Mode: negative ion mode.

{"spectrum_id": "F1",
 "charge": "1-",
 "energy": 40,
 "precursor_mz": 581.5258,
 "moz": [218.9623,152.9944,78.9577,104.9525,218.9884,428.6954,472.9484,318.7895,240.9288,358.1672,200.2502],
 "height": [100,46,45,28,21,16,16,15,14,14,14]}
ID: Likely inorganic or metal-containing ion. (p = 0.65). Retention time: 603 s.

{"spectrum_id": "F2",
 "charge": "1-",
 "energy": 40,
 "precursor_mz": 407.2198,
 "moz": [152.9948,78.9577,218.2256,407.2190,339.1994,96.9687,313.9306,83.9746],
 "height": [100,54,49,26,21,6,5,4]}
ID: Tentatively the lipid LPA 16:1 (C19H37O7P, [M-H]-). (p = 0.63). Retention time: 603 s.
Fragment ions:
- 78.9577: O3P-
- 96.9687: H2O4P-
- 152.9948: C3H6O5P-
- 407.2190: C19H36O7P- (precursor)

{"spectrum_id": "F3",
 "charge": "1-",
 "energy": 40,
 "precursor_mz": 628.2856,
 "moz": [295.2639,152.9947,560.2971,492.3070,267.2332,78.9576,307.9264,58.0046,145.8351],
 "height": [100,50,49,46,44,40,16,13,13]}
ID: Tentative composition C28H48NNaO11P-. This ion alone may not settle the call. (p = 0.85). Retention time: 603 s.
Fragment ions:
- 78.9576: O3P-
- 267.2332: C17H31O2-
- 295.2639: C19H35O2-

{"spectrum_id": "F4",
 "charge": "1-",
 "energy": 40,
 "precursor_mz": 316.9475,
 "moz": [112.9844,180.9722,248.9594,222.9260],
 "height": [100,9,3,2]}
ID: Reads as salt cluster ion (C5HO6F6Na2-). (p = 0.95). Retention time: 603 s.

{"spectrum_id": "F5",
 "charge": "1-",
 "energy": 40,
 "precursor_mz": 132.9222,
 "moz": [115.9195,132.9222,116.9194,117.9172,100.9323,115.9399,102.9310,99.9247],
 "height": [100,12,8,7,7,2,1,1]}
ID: Likely inorganic or metal-containing ion. This scan alone may not settle the call. (p = 0.70). Retention time: 603 s.

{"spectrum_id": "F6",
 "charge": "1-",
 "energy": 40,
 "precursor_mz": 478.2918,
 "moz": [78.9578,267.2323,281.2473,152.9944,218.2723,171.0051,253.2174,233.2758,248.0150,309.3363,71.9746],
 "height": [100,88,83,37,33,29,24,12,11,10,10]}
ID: Likely formula C23H46NO7P ([M-H]-, ion C23H45NO7P-). (p = 0.95). Retention time: 604 s.
Fragment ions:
- 78.9578: O3P-
- 152.9944: C3H6O5P-
- 171.0051: C3H8O6P-
- 253.2174: C16H29O2-
- 267.2323: C17H31O2-
- 281.2473: C18H33O2-

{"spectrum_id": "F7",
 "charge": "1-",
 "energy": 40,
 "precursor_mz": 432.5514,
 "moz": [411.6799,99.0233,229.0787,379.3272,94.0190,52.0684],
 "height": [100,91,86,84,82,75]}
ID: Likely inorganic or metal-containing ion. This scan alone may not settle the call. (p = 0.75). Retention time: 604 s.

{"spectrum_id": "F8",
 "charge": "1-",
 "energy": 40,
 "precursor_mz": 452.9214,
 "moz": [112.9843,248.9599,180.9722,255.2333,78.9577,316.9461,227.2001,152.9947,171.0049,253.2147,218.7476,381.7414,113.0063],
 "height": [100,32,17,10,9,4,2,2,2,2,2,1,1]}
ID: Likely inorganic or metal-containing ion. (p = 0.80). Retention time: 605 s.

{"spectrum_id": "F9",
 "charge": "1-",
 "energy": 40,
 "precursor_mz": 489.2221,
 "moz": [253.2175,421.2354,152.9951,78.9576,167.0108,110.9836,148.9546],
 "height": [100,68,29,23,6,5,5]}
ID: Likely formula C20H39O7P ([M-H+HCOONa]-, ion C21H39NaO9P-). This ion alone may not settle the call. (p = 0.85). Retention time: 605 s.
Fragment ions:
- 78.9576: O3P-
- 253.2175: C16H29O2-

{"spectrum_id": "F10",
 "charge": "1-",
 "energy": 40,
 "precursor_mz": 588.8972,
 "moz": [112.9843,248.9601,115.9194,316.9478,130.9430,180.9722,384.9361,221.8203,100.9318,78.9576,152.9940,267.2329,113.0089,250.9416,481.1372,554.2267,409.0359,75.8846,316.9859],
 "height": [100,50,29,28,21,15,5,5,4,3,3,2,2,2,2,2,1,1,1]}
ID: Likely inorganic or metal-containing ion. (p = 0.80). Retention time: 605 s.

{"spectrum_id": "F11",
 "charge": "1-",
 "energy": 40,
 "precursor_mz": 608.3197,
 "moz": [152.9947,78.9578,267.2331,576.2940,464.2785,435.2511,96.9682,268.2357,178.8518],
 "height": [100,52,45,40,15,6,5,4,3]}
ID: Tentative composition C28H51NO11P-. (p = 0.74). Retention time: 605 s.
Fragment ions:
- 78.9578: O3P-
- 96.9682: H2O4P-
- 152.9947: C3H6O5P-
- 267.2331: C17H31O2-
- 435.2511: C21H40O7P-
- 464.2785: C22H43NO7P-
- 576.2940: C27H47NO10P- (CH4O lost)

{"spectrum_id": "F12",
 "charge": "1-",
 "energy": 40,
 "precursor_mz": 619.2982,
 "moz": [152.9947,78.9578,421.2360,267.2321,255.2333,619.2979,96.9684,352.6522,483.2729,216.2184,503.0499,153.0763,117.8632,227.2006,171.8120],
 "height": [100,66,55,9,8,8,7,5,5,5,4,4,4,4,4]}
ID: Tentative formulas, best first: C33H48O9P- (79% of fragment height). Retention time: 605 s.

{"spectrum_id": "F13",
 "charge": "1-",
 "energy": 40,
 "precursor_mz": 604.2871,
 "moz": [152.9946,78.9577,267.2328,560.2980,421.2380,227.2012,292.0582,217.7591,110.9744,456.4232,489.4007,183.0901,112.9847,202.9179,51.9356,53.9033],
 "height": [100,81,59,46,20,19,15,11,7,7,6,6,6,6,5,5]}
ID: Tentative composition C28H47NO11P-. (p = 0.74). Retention time: 605 s.
Fragment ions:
- 78.9577: O3P-
- 152.9946: C3H6O5P-
- 227.2012: C14H27O2-
- 267.2328: C17H31O2-
- 421.2380: C27H33O4-
- 560.2980: C27H47NO9P- (CO2 lost)

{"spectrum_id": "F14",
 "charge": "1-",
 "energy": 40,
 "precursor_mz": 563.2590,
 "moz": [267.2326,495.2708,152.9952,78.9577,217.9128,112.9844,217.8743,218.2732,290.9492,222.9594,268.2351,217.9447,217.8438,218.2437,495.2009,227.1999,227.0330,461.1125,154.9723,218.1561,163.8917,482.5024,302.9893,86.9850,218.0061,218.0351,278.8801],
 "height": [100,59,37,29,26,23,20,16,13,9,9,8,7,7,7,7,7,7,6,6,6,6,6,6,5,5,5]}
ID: Likely the lipid LPG 17:1 (C23H45O9P, [M-H+HCOONa]-). This ion alone may not settle the call. (p = 0.83). Retention time: 606 s.
Fragment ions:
- 78.9577: O3P-
- 112.9844: C2H2NaO4-
- 227.1999: C14H27O2-
- 267.2326: C17H31O2-

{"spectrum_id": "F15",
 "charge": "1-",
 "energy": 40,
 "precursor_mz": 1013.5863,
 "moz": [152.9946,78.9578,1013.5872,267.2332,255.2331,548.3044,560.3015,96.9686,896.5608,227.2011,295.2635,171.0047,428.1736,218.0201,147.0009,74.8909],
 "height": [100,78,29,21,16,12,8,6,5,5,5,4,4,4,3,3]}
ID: Tentative composition C48H91N2O16P2-. This ion alone may not settle the call. (p = 0.67). Retention time: 606 s.
Fragment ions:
- 78.9578: O3P-
- 96.9686: H2O4P-
- 227.2011: C14H27O2-
- 255.2331: C16H31O2-
- 267.2332: C17H31O2-
- 295.2635: C19H35O2-
- 1013.5872: C48H91N2O16P2- (precursor)

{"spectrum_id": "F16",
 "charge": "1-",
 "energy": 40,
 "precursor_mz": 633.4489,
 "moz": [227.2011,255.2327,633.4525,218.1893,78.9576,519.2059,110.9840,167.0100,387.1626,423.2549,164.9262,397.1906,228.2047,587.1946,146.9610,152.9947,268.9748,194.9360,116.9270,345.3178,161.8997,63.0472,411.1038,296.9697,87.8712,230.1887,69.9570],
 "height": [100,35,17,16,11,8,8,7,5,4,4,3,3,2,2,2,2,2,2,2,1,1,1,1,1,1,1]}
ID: Likely formula C34H67O8P ([M-H]-, ion C34H66O8P-). (p = 0.95). Retention time: 606 s.
Fragment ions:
- 78.9576: O3P-
- 110.9840: CH4O4P-
- 167.0100: C4H8O5P-
- 227.2011: C14H27O2-
- 255.2327: C16H31O2-
- 633.4525: C34H66O8P- (precursor)
Possible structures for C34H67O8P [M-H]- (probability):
- 0.28 CCCCCCCCCCCCCCCC(=O)OCC(COP(=O)(O)OC)OC(=O)CCCCCCCCCCCCC
- 0.22 CCCCCCCCCCCCCCCC(=O)OC(COC(=O)CCCCCCCCCCCCC)COP(=O)(O)OC
- 0.50 something else

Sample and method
Species: Edwardsiella tarda
Mass spectrometer: Agilent 6470A
This injection: strain: ATCC 15947; material: Bacterial cells; medium: M9 minimal medium; treatment: exogenous L-arginine; time: 5 h; chromatography: Normal phase; Agilent ZORBAX Eclipse Plus C18 (100 x 2.1 mm, 3.5 µm)
Study: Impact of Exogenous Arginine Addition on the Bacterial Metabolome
